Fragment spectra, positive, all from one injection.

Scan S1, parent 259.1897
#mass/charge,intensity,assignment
63.062,1,
83.049,2,
89.868,2,
93.885,1,
94.052,1,
120.033,1,
125.129,1,
133.852,2,
146.043,1,
161.959,1,
185.117,8,C10H17O3+
199.952,2,
202.203,3,
203.127,42,C10H19O4+
205.939,2,
206.024,12,
206.109,2,
214.922,1,
231.824,2,
232.850,1,
243.863,1,
245.986,1,
253.063,2,
259.190,100,C14H27O4+ precursor
Result: Likely formula C14H26O4 ([M+H]+, ion C14H27O4+). A better scan would help confirm this. Retention 29.9 min.
Ranked candidates for C14H26O4 [M+H]+: dibutyladipate, CCCCOC(=O)CCCCC(=O)OCCCC: 0.07 | Diisobutyl adipate, CC(C)COC(=O)CCCCC(=O)OCC(C)C: 0.03 | 10-butoxy-10-oxodecanoic acid, CCCCOC(=O)CCCCCCCCC(=O)O (in silico): 0.03 | something else: 0.87

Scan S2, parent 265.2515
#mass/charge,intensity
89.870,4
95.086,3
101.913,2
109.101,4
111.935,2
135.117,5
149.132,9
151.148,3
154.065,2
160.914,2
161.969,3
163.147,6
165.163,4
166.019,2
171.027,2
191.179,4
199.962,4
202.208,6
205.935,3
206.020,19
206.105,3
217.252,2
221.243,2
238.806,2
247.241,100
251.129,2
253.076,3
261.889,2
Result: Neutral losses: H2O to 247.241. Low-mass fragments fit 149.132 C11H17+. Retention 30.3 min.

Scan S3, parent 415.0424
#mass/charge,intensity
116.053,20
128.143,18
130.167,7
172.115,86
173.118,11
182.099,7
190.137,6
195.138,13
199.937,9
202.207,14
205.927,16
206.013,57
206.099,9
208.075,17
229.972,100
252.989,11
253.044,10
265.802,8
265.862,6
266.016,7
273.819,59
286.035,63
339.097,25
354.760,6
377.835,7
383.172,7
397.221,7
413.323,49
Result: Neutral losses: C6H10O5 to 252.989. Low-mass fragments fit 128.143 C8H18N+. Retention 30.7 min.

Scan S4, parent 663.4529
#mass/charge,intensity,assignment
199.970,1,
202.206,2,
205.929,1,
206.014,7,
206.101,2,
253.083,1,
264.103,1,
273.818,10,
284.078,2,
302.186,1,
391.280,1,
480.912,1,
495.261,2,
537.220,1,
551.327,25,C34H48O4P+
584.195,1,
607.389,100,C38H56O4P+
608.039,2,
647.892,2,
663.462,7,
Result: [M+H]+ of C42H63O4P, probably Tris(2,4-di-tert-butylphenyl)phosphate, CC(C)(C)c1ccc(OP(=O)(Oc2ccc(C(C)(C)C)cc2C(C)(C)C)Oc2ccc(C(C)(C)C)cc2C(C)(C)C)c(C(C)(C)C)c1. Likely class: Organic phosphoric acids and derivatives. A better scan would help confirm this. Retention 31.7 min.
Ranked candidates for C42H63O4P [M+H]+: Tris(2,4-di-tert-butylphenyl)phosphate, CC(C)(C)c1ccc(OP(=O)(Oc2ccc(C(C)(C)C)cc2C(C)(C)C)Oc2ccc(C(C)(C)C)cc2C(C)(C)C)c(C(C)(C)C)c1: 0.82 | something else: 0.18

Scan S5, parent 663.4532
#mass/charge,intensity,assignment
495.265,4,
496.269,1,
551.327,37,C34H48O4P+
552.331,8,
607.390,100,C38H56O4P+
608.039,1,
608.393,17,
608.890,1,
Result: Likely Tris(2,4-di-tert-butylphenyl)phosphate, CC(C)(C)c1ccc(OP(=O)(Oc2ccc(C(C)(C)C)cc2C(C)(C)C)Oc2ccc(C(C)(C)C)cc2C(C)(C)C)c(C(C)(C)C)c1 or a close isomer (C42H63O4P, [M+H]+). Likely class: Organic phosphoric acids and derivatives. Retention 35.9 min.
Ranked candidates for C42H63O4P [M+H]+: Tris(2,4-di-tert-butylphenyl)phosphate, CC(C)(C)c1ccc(OP(=O)(Oc2ccc(C(C)(C)C)cc2C(C)(C)C)Oc2ccc(C(C)(C)C)cc2C(C)(C)C)c(C(C)(C)C)c1: 0.44 | something else: 0.56

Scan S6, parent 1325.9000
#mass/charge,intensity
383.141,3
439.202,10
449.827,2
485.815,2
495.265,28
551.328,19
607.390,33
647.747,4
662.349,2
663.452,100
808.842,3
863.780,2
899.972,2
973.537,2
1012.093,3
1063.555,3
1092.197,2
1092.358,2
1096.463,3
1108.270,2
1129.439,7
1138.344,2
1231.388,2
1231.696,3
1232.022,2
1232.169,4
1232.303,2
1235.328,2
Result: Ion formula C84H127O8P2+; adduct and structure open. This ion alone may not settle the call. Much of the strong signal is not assigned to this ion. Retention 36.2 min.

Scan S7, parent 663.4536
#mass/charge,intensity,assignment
495.266,4,
496.269,2,
551.328,39,C34H48O4P+
552.331,13,
607.391,100,C38H56O4P+
608.040,1,
608.394,26,
Result: Likely Tris(2,4-di-tert-butylphenyl)phosphate, CC(C)(C)c1ccc(OP(=O)(Oc2ccc(C(C)(C)C)cc2C(C)(C)C)Oc2ccc(C(C)(C)C)cc2C(C)(C)C)c(C(C)(C)C)c1 or a close isomer (C42H63O4P, [M+H]+). Likely class: Organic phosphoric acids and derivatives. Retention 36.7 min.
Ranked candidates for C42H63O4P [M+H]+: Tris(2,4-di-tert-butylphenyl)phosphate, CC(C)(C)c1ccc(OP(=O)(Oc2ccc(C(C)(C)C)cc2C(C)(C)C)Oc2ccc(C(C)(C)C)cc2C(C)(C)C)c(C(C)(C)C)c1: 0.44 | something else: 0.56

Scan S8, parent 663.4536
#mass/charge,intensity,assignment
206.034,3,
273.818,3,
391.283,2,
495.265,1,
551.327,21,
552.330,7,
607.156,1,
607.389,100,C38H56O4P+
608.038,1,
608.392,35,
608.904,1,
663.463,2,
Result: Likely Tris(2,4-di-tert-butylphenyl)phosphate, CC(C)(C)c1ccc(OP(=O)(Oc2ccc(C(C)(C)C)cc2C(C)(C)C)Oc2ccc(C(C)(C)C)cc2C(C)(C)C)c(C(C)(C)C)c1 or a close isomer (C42H63O4P, [M+H]+). Likely class: Organic phosphoric acids and derivatives. Retention 38.0 min.
Ranked candidates for C42H63O4P [M+H]+: Tris(2,4-di-tert-butylphenyl)phosphate, CC(C)(C)c1ccc(OP(=O)(Oc2ccc(C(C)(C)C)cc2C(C)(C)C)Oc2ccc(C(C)(C)C)cc2C(C)(C)C)c(C(C)(C)C)c1: 0.43 | something else: 0.57

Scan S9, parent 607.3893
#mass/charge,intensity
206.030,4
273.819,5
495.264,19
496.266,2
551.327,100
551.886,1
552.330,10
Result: Likely formula C38H55O4P ([M+H]+, ion C38H56O4P+). Retention 38.0 min.

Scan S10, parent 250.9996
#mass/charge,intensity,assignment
56.039,2,
58.889,2,
67.892,2,
72.041,2,
89.871,3,
94.926,3,
98.984,72,
109.088,2,
132.050,2,
151.937,2,
163.151,2,
174.992,100,
182.228,2,
193.003,3,
194.975,4,C3H10Cl2O3P+
195.088,15,
195.123,10,
196.026,2,
199.942,3,
202.210,4,
205.951,3,
206.037,20,
216.021,2,
226.105,3,
Result: Tentative composition C6H14Cl2O4P+. Retention 44.9 min.
Ranked candidates for C6H13Cl2O4P [M+H]+: Bis-(1-chloro-2-propyl) phosphate, CC(CCl)OP(=O)(O)OC(C)CCl: 0.32 | something else: 0.68

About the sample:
MS platform: LTQ Orbitrap
Study design: Comparative untargeted metabolomics of ethyl acetate extracts from seven seaweeds and many microalgal strains from a culture collection, to explore chemical diversity across algal groups. A second analysis compares strains within genera, including four Dunaliella tertiolecta strains from different environments.
Sample metadata: run type: blank
Dataset: Exploring the Chemical Space of Seaweeds and Microalgae Using Comparative Metabolomics
Keywords: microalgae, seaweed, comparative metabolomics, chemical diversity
